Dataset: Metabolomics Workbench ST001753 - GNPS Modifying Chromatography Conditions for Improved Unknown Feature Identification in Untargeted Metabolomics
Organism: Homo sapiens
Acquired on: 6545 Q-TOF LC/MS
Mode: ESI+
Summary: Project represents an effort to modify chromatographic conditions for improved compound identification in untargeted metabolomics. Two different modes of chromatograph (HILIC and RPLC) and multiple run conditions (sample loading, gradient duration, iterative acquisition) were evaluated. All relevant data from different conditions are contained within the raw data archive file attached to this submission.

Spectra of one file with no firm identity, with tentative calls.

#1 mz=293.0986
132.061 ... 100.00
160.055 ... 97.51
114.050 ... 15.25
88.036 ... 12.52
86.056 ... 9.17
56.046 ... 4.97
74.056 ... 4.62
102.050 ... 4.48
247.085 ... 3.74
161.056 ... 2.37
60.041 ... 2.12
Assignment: Best ion formula, uncertain: C10H17N2O8+. This spectrum alone may not be enough to confirm it. Some main peaks are unassigned, so the spectrum may be mixed.

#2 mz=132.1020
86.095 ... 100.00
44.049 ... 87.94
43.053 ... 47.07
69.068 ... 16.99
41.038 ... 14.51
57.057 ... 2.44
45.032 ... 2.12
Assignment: [M+H]+ of C6H13NO2; a weak lead is Isoleucine, CCC(C)C(N)C(=O)O or something close to it. Class: Carboxylic acids and derivatives.
Peaks: 44.049 C2H6N+ (loss of C4H8O2) | 43.053 C3H7+ (loss of C3H7NO2) | 41.038 C3H5+ (loss of C3H9NO2)
Chance of each structure for C6H13NO2 [M+H]+: Isoleucine, CCC(C)C(N)C(=O)O: 0.66 | Leucine, CC(C)CC(N)C(=O)O: 0.16 | other: 0.18

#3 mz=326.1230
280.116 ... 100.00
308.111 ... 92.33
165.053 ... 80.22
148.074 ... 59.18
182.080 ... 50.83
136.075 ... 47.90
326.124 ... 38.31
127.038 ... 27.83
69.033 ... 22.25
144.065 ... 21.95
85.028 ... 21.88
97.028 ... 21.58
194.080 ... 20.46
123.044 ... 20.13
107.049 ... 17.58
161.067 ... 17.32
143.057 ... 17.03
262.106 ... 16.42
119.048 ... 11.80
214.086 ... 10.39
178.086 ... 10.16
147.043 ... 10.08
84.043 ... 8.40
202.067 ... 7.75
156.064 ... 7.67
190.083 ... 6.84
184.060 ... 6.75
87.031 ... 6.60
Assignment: Likely N-Fructosyl tyrosine, O=C(O)C(Cc1ccc(O)cc1)NCC1(O)OC(CO)C(O)C1O or a close isomer (C15H21NO8, [M+H-H2O]+). Class: Carboxylic acids and derivatives.
Peaks: 326.124 C15H20NO7+ precursor | 308.111 C15H18NO6+ (loss of H2O) | 280.116 C14H18NO5+ (loss of CH2O2) | 262.106 C14H16NO4+ (loss of CH2O2 + H2O) | 214.086 C13H12NO2+ | 194.080 C10H12NO3+ | 184.060 C8H10NO4+ | 182.080 C9H12NO3+ | 178.086 C10H12NO2+ | 156.064 C7H10NO3+ | 147.043 C9H7O2+ | 144.065 C6H10NO3+ | 136.075 C8H10NO+ | 127.038 C6H7O3+ | 123.044 C7H7O2+ | 119.048 C8H7O+ | 107.049 C7H7O+ | 97.028 C5H5O2+ | 85.028 C4H5O2+ | 69.033 C4H5O+
Chance of each structure for C15H21NO8 [M+H-H2O]+: N-Fructosyl tyrosine, O=C(O)C(Cc1ccc(O)cc1)NCC1(O)OC(CO)C(O)C1O: 0.25 | N-(1-deoxy-fructopyranos-1-yl)-tyrosine betaine, O=C(O)C(Cc1ccc(O)cc1)NCC1(O)OCC(O)C(O)C1O: 0.12 | O=C(O)C(Cc1ccc(O)cc1)NCC(=O)C(O)C(O)C(O)CO: 0.08 | O=C(O)C(Cc1ccc(O)cc1)NC1(CO)OC(CO)C(O)C1O: 0.07 | other: 0.48

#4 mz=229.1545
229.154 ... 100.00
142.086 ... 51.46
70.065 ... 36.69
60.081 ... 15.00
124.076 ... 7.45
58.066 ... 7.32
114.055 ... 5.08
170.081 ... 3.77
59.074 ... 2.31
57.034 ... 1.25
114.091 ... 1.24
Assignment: [M]+ of C11H21N2O3, probably Tmap, CC(C(=O)N1CCCC1C(=O)[O-])[N+](C)(C)C. Class: Carboxylic acids and derivatives.
Peaks: 229.154 C11H21N2O3+ precursor | 170.081 C8H12NO3+ (loss of C3H9N) | 142.086 C7H12NO2+ (loss of C4H9NO) | 124.076 C7H10NO+ | 114.055 C5H8NO2+ | 70.065 C4H8N+ pyrrolinium (proline/pyrrolidine immonium) | 60.081 C3H10N+ protonated trimethylamine | 58.066 C3H8N+
Chance of each structure for C11H20N2O3 [M]+: Tmap, CC(C(=O)N1CCCC1C(=O)[O-])[N+](C)(C)C: 0.70 | other: 0.30

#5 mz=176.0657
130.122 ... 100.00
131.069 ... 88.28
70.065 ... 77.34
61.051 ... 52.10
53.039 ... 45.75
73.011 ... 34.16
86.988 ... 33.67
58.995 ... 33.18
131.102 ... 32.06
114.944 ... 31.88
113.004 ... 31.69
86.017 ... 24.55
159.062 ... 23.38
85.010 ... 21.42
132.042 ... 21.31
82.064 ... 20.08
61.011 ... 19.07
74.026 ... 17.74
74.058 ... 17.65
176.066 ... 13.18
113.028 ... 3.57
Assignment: Formula: undetermined. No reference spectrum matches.

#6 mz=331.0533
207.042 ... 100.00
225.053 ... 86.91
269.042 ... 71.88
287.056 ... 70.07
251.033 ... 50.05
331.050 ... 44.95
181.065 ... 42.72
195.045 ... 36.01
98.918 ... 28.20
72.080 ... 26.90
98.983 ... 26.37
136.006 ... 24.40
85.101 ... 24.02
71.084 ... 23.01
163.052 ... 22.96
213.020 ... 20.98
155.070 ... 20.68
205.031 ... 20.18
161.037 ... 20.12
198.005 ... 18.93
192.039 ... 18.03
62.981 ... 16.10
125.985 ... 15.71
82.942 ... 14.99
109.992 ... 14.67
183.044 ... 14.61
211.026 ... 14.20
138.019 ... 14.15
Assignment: By mass alone: 85.101 C6H13+. Formula: undetermined. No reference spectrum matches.

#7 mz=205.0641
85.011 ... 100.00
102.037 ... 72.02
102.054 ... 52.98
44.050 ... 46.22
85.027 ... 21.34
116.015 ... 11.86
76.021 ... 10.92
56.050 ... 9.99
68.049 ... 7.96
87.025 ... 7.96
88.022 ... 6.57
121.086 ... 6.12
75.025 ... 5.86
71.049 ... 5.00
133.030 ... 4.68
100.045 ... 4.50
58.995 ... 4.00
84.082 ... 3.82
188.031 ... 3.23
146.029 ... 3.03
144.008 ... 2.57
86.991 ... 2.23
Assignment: Likely formula C7H12N2O3S ([M+H]+, ion C7H13N2O3S+). Class: Carboxylic acids and derivatives.
Peaks: 102.054 C4H8NO2+ | 102.037 C4H8NS+ | 88.022 C3H6NS+ | 85.011 C4H5S+ | 76.021 C2H6NS+ | 71.049 C4H7O+ | 68.049 C4H6N+ | 58.995 C2H3S+ | 56.050 C3H6N+ | 44.050 C2H6N+
Chance of each structure for C7H12N2O3S [M+H]+: 2-[(2-methyl-1,3-thiazolidine-4-carbonyl)amino]acetic acid, CC1NC(C(=O)NCC(=O)O)CS1: 0.24 | C=CSCC(N)C(=O)NCC(=O)O (in silico): 0.04 | other: 0.72

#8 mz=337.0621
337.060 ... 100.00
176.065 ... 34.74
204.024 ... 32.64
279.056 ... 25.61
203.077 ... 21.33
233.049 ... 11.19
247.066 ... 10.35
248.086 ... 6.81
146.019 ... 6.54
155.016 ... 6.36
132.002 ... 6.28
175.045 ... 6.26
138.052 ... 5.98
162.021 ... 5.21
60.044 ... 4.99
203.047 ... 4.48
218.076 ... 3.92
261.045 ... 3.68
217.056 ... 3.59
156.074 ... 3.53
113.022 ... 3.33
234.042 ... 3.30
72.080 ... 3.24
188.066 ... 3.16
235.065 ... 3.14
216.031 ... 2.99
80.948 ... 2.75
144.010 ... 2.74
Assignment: By mass alone: 60.044 C2H6NO+. Formula: undetermined. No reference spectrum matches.
